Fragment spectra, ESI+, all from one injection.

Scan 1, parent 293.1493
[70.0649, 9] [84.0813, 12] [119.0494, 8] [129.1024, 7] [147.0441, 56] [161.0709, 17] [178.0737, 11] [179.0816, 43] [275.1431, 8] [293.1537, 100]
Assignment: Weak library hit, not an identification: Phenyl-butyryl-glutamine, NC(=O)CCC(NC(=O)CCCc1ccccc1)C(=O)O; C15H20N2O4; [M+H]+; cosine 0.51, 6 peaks. Formula candidates: C15H21N2O4+ (92% of fragment height). If right, neutral C15H20N2O4, [M+H]+. If C15H21N2O4+: fragments: 179.0816 C9H11N2O2+, 161.0709 C9H9N2O+, 147.0441 C9H7O2+, 129.1024 C6H13N2O+, 119.0494 C8H7O+, 84.0813 C5H10N+, 70.0649 C4H8N+. RT = 499 s

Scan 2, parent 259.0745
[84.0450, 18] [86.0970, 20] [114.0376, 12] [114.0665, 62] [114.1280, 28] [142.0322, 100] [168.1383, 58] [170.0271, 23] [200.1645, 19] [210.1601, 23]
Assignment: The ion is C10H15N2O4S+. A better scan would help confirm this. RT = 500 s

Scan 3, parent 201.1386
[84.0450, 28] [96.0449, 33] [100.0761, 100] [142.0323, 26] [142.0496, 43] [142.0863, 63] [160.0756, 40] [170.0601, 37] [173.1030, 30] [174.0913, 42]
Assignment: Tentative composition C13H17N2+. This spectrum alone may not be enough to confirm it. Much of the strong signal is not assigned to this ion. RT = 496 s

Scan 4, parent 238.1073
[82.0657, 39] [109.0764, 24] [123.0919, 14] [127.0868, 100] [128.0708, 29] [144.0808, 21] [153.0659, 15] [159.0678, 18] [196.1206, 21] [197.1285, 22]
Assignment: Tentative composition C12H16NO4+. Another ion of the same compound would help confirm this. Much of the strong signal is not assigned to this ion. RT = 501 s

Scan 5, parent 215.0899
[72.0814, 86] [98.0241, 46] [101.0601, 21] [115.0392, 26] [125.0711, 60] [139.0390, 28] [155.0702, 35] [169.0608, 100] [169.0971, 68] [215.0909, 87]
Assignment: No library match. Formula: undetermined. Losses from the precursor: C2H4O2 to 155.0702. Low-mass fragments fit 169.0971 C8H13N2O2+, 169.0608 C7H9N2O3+, 155.0702 C8H11O3+, 139.0390 C7H7O3+, 125.0711 C6H9N2O+, 115.0392 C5H7O3+, 101.0601 C5H9O2+. RT = 497 s

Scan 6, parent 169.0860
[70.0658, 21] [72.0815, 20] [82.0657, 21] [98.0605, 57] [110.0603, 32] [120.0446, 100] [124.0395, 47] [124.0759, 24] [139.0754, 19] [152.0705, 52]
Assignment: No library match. Formula: undetermined. Losses from the precursor: CH2O to 139.0754. Low-mass fragments fit 124.0759 C7H10NO+, 124.0395 C6H6NO2+, 110.0603 C6H8NO+, 98.0605 C5H8NO+. RT = 498 s

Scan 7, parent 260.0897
[84.0449, 9](C4H6NO+ loss of C8H9NaO3) [86.0970, 13](C5H12N+ loss of C7H3NaO4) [103.0546, 15](C8H7+ loss of C4H8NNaO4) [107.0495, 11](C7H7O+ loss of C5H8NNaO3) [112.0396, 12](C5H6NO2+ loss of C7H9NaO2) [120.0810, 15](C8H10N+ loss of C4H5NaO4) [131.0493, 11](C9H7O+ loss of C3H8NNaO3) [160.0738, 12](C8H11NNaO+ loss of C4H4O3) [242.0802, 14] [260.0903, 100](precursor)
Assignment: C12H15NNaO4+; most likely C12H15NO4 as [M+Na]+. No structure assigned. A better scan would help confirm this. Estimated probability 0.71. RT = 502 s

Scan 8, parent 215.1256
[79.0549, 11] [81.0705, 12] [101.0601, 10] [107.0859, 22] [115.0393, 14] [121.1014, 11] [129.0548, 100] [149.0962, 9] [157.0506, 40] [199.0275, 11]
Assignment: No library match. Formula: undetermined. RT = 497 s

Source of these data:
MS platform: Q Exactive
Run type: medium control
Extract: methanol
Medium: YMS
Dataset: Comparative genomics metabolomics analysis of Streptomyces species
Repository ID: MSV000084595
